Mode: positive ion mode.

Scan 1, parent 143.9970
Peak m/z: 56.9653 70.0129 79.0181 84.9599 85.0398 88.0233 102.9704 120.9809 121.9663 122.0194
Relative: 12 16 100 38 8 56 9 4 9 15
Fragments with one fitting formula: 79.0181 C5H3O+. It comes off at 2.9 min.

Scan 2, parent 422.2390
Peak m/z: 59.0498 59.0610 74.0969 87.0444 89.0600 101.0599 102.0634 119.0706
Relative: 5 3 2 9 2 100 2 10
Ion formula probably C19H36NO9+. It comes off at 2.9 min.
Peaks: 59.0498: C3H7O+; 87.0444: C4H7O2+; 101.0599: C5H9O2+; 119.0706: C5H11O3+

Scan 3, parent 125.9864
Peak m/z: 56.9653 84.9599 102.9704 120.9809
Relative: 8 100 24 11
Reads as calcium adduct ion (CaC3H4NO2+). (p = 0.65). It comes off at 2.9 min.

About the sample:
Source given for the study: environmental samples
Acquired on: Q Exactive
Preparation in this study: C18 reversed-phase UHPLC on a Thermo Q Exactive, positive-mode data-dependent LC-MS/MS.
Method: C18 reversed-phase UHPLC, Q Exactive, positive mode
Dataset: EMP 500 Metabolomics
Repository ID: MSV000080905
